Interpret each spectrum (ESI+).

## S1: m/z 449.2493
{369.2972, 100} <C20H42NaO4+ loss of SO3>
{370.3022, 29}
{449.2490, 18} <precursor>
{296.2930, 11}
{89.0580, 7} <C4H9O2+>
{297.2941, 7}
{447.3805, 5}
{147.0936, 5}
{447.2950, 5}
{229.2143, 4} <C14H29O2+>
{446.3776, 4}
{447.2788, 4}
{143.1088, 3}
{433.3375, 3}
{438.2195, 3}
{424.1747, 3}
{447.3346, 3}
{121.0892, 3}
{203.0612, 3}
{283.2825, 3}
{103.0731, 3}
{369.2385, 3}
{294.2129, 3}
{390.9381, 3}
{175.1463, 3}
{387.2860, 3}
{387.2284, 2}
{428.3568, 2}
Result: [M+Na]+ of C20H42O7S; a weak lead is 2-[2-(2-tetradecoxyethoxy)ethoxy]ethyl hydrogen sulfate, CCCCCCCCCCCCCCOCCOCCOCCOS(=O)(=O)O or something close to it. Likely class: Organic sulfuric acids and derivatives. This scan alone may not settle the call. Estimated probability 0.68. Elutes at 7.0 min.
Chance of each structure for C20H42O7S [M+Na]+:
  2-[2-(2-tetradecoxyethoxy)ethoxy]ethyl hydrogen sulfate, CCCCCCCCCCCCCCOCCOCCOCCOS(=O)(=O)O: 0.68
  other: 0.32

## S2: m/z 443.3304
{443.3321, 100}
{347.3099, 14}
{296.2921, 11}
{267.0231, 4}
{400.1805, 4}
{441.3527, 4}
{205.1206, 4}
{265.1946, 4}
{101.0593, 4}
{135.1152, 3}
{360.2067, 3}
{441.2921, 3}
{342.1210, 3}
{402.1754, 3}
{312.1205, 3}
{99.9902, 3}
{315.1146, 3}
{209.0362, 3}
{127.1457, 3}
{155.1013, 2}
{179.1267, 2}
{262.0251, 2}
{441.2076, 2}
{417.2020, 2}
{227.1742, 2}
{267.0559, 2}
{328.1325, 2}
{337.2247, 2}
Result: Ion formula probably C23H48NaO6+. This ion alone may not settle the call. Elutes at 7.0 min.

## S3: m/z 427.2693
{347.3174, 100} <C20H43O4+ loss of SO3>
{151.0950, 85} <C6H15O4+>
{133.0853, 63} <C6H13O3+>
{425.3011, 27}
{285.2805, 24} <C18H37O2+ loss of C2H6O5S>
{348.3217, 21}
{90.0653, 20}
{425.3515, 20}
{211.2095, 19}
{351.2315, 19}
{367.2425, 18}
{177.1145, 18}
{205.1698, 18}
{222.1820, 17}
{297.1756, 17} <C13H29O5S+ loss of C7H14O2>
{155.0427, 16}
{406.2343, 16}
{201.1100, 15} <C10H17O4+>
{260.0646, 15}
{324.3230, 15}
{365.2071, 14}
{131.1042, 13}
{387.3275, 13}
{135.0808, 12} <C9H11O+>
{233.0587, 12}
{149.1332, 12} <C11H17+>
{315.2275, 12}
{140.0644, 11}
Result: [M+H]+ of C20H42O7S; a weak lead is 2-[2-(2-tetradecoxyethoxy)ethoxy]ethyl hydrogen sulfate, CCCCCCCCCCCCCCOCCOCCOCCOS(=O)(=O)O or something close to it. This scan alone may not settle the call. Estimated probability 0.58. Elutes at 7.0 min.
Chance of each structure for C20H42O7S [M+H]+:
  2-[2-(2-tetradecoxyethoxy)ethoxy]ethyl hydrogen sulfate, CCCCCCCCCCCCCCOCCOCCOCCOS(=O)(=O)O: 0.58
  other: 0.42

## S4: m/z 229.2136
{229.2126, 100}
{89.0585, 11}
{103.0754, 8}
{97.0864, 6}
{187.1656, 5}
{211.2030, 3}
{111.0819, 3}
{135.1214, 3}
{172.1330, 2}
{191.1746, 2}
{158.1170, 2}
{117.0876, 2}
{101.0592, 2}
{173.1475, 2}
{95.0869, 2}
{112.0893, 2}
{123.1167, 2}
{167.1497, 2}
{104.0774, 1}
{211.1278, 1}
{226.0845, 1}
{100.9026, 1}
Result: Losses from the precursor: H2O to 211.2030, C3H6 to 187.1656. Fragments with one fitting formula: 89.0585 C4H9O2+. Formula: undetermined. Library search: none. Elutes at 7.0 min.

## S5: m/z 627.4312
{325.2119, 100} <C20H30NaO2+>
{326.2125, 30}
{273.2354, 12}
{366.2385, 10}
{219.1160, 9}
{624.3754, 9}
{325.3070, 7} <C21H41O2+>
{617.4240, 7}
{327.2447, 6}
{624.4258, 6}
{331.2840, 6} <C19H39O4+>
{206.1408, 6}
{172.1753, 5}
{367.2410, 5}
{257.2205, 5}
{259.2332, 5}
{283.1895, 5}
{89.0570, 5}
{177.1098, 5}
{131.1047, 5} <C7H15O2+>
{219.1534, 4}
{308.1779, 4}
{205.1482, 4}
{87.0456, 4}
{274.2406, 4}
{359.1914, 4}
{123.1114, 4}
{167.0113, 4}
Result: Ion formula probably C40H60NaO4+. This scan alone may not settle the call. Estimated probability 0.86. Elutes at 7.0 min.

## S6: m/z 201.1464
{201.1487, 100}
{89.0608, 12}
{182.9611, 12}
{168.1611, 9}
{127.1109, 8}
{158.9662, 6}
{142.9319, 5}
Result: Ion formula probably C11H21O3+. This scan alone may not settle the call. Elutes at 7.0 min.

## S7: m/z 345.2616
{327.2530, 100} <C19H35O4+ loss of H2O>
{201.1473, 62} <C11H21O3+ loss of C8H16O2>
{328.2538, 28}
{303.2340, 22}
{109.0989, 22}
{195.1217, 14} <C8H19O5+ loss of C11H18>
{202.1469, 11}
{127.1062, 9}
{128.1122, 9}
{229.1282, 9}
{145.1175, 9}
{151.0957, 9} <C6H15O4+ loss of C13H22O>
{120.9530, 8}
{219.9822, 8}
{302.1416, 8}
{325.2738, 7}
{228.1188, 7}
{281.2198, 6}
{140.0655, 6}
{303.8968, 6}
{202.8982, 2}
Result: Ion formula probably C19H37O5+. Estimated probability 0.79. Elutes at 7.0 min.

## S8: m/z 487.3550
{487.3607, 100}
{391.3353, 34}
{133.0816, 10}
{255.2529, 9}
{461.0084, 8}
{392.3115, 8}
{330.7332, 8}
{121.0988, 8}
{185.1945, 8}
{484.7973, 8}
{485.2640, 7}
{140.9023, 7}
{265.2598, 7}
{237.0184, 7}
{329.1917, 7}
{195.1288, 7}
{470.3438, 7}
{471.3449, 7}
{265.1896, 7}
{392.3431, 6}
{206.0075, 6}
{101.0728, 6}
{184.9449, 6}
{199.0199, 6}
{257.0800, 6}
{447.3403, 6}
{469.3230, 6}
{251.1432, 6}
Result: Ion formula probably C25H52NaO7+. This ion alone may not settle the call. Elutes at 7.1 min.

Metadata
Organism: Homo sapiens
MS platform: maXis
Preparation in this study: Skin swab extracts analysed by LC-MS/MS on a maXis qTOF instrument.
Material: skin swab extract
Dataset: skin swabs
Repository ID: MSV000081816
